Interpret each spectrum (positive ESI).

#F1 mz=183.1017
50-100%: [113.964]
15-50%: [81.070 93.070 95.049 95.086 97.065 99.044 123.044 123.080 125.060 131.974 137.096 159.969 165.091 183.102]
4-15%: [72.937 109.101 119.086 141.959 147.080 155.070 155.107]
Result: Ion C10H15O3+, likely [M+H]+ of C10H14O3; structure open. Confidence 0.80. RT 199 s.
Fragment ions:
- 81.070: C6H9+ (loss of C4H6O3)
- 93.070: C7H9+ (loss of C3H6O3)
- 95.049: C6H7O+ (loss of C4H8O2)
- 95.086: C7H11+ (loss of C3H4O3)
- 97.065: C6H9O+ (loss of C4H6O2)
- 99.044: C5H7O2+ (loss of C5H8O)
- 109.101: C8H13+ (loss of C2H2O3)
- 119.086: C9H11+ (loss of CH2O2 + H2O)
- 123.044: C7H7O2+ (loss of C3H8O)
- 125.060: C7H9O2+ (loss of C3H6O)
- 137.096: C9H13O+ (loss of CH2O2)
- 147.080: C10H11O+ (loss of 2 H2O)
- 155.070: C8H11O3+ (loss of C2H4)
- 155.107: C9H15O2+ (loss of CO)
- 165.091: C10H13O2+ (loss of H2O)
- 183.102: C10H15O3+ precursor

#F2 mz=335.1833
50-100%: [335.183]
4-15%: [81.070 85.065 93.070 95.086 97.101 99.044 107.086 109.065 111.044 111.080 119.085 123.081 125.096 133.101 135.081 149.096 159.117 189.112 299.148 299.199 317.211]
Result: Ion C17H28NaO5+, likely [M+Na]+ of C17H28O5; structure open. Another ion of the same compound would help confirm this. Confidence 0.88. RT 198 s.
Fragment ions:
- 81.070: C6H9+
- 85.065: C5H9O+
- 93.070: C7H9+
- 95.086: C7H11+
- 97.101: C7H13+
- 99.044: C5H7O2+
- 107.086: C8H11+
- 109.065: C7H9O+
- 111.044: C6H7O2+
- 111.080: C7H11O+
- 119.085: C9H11+
- 149.096: C10H13O+ (loss of C7H15NaO4)
- 159.117: C12H15+ (loss of C5H13NaO5)
- 189.112: C9H17O4+ (loss of C8H11NaO)
- 335.183: C17H28NaO5+ precursor

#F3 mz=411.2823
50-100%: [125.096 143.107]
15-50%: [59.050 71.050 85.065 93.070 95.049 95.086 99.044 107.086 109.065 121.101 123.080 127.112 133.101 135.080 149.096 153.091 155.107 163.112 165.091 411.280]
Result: Fragments with one fitting formula: 107.086 C8H11+, 95.086 C7H11+, 93.070 C7H9+, 71.050 C4H7O+, 59.050 C3H7O+. No confident formula. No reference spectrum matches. RT 200 s.

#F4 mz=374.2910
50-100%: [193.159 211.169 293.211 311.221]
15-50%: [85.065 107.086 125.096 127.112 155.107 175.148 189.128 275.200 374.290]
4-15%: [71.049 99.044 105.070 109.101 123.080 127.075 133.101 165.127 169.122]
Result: Best ion formula, uncertain: C20H40NO5+. This scan alone may not settle the call. Confidence 0.67. RT 201 s.
Fragment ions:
- 71.049: C4H7O+
- 85.065: C5H9O+
- 99.044: C5H7O2+
- 105.070: C8H9+
- 107.086: C8H11+
- 109.101: C8H13+
- 127.075: C7H11O2+
- 127.112: C8H15O+
- 155.107: C9H15O2+
- 165.127: C11H17O+
- 169.122: C10H17O2+
- 175.148: C13H19+ (loss of C7H21NO5)
- 189.128: C13H17O+ (loss of C7H23NO4)
- 193.159: C13H21O+ (loss of C7H19NO4)
- 211.169: C13H23O2+ (loss of C7H17NO3)
- 275.200: C18H27O2+ (loss of C2H13NO3)
- 293.211: C18H29O3+ (loss of C2H11NO2)
- 311.221: C18H31O4+ (loss of C2H9NO)
- 374.290: C20H40NO5+ precursor

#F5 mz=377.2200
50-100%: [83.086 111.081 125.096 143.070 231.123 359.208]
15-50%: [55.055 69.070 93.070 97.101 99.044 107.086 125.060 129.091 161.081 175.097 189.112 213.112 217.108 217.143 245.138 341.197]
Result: Fragments with one fitting formula: 107.086 C8H11+, 97.101 C7H13+, 93.070 C7H9+, 83.086 C6H11+, 69.070 C5H9+, 55.055 C4H7+. Candidate ion formulas, none certain: C17H34N2O5P+, score 0.40; C19H29N4O4+, score 0.11. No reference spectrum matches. RT 198 s.

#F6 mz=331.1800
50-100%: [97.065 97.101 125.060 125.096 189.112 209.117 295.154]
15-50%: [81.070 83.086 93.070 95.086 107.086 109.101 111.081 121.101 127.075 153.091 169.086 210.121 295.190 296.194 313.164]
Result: Fragments with one fitting formula: 109.101 C8H13+, 107.086 C8H11+, 97.101 C7H13+, 95.086 C7H11+, 93.070 C7H9+, 83.086 C6H11+, 81.070 C6H9+. No confident formula. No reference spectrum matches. RT 198 s.

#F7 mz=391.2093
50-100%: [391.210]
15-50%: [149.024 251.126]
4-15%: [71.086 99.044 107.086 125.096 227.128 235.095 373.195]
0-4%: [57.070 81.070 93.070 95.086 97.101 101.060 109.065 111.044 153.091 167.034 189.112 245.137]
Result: Ion C20H32NaO6+, likely [M+Na]+ of C20H32O6; structure open. Confidence 0.75. RT 202 s.
Fragment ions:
- 57.070: C4H9+
- 71.086: C5H11+
- 81.070: C6H9+
- 93.070: C7H9+
- 95.086: C7H11+
- 97.101: C7H13+
- 99.044: C5H7O2+
- 101.060: C5H9O2+
- 107.086: C8H11+
- 109.065: C7H9O+
- 111.044: C6H7O2+
- 149.024: C8H5O3+
- 153.091: C9H13O2+
- 167.034: C8H7O4+
- 189.112: C9H17O4+
- 227.128: C12H19O4+ (loss of C8H13NaO2)
- 235.095: C11H16NaO4+ (loss of C9H16O2)
- 251.126: C12H20NaO4+ (loss of C8H12O2)
- 391.210: C20H32NaO6+ precursor

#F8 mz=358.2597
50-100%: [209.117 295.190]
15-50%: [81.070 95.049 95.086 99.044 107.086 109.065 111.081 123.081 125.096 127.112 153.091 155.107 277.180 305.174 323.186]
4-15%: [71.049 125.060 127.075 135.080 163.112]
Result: Ion C19H36NO5+, likely [M+NH4]+ of C19H32O5; structure open. This scan alone may not settle the call. Confidence 0.73. RT 203 s.
Fragment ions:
- 71.049: C4H7O+
- 81.070: C6H9+
- 95.049: C6H7O+
- 95.086: C7H11+
- 99.044: C5H7O2+
- 107.086: C8H11+
- 109.065: C7H9O+
- 111.081: C7H11O+
- 125.060: C7H9O2+
- 127.075: C7H11O2+
- 127.112: C8H15O+
- 153.091: C9H13O2+
- 155.107: C9H15O2+
- 163.112: C11H15O+ (loss of C8H21NO4)
- 277.180: C17H25O3+ (loss of C2H11NO2)
- 295.190: C17H27O4+ (loss of C2H9NO)

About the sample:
Species: Homo sapiens
Instrument: Q Exactive
Method: C18 positive ESI, Q Exactive
Clinical group: healthy
Material: vagina
Extract: ethanol-water (9:1)
Title: Amerindians UrbanizationGradient
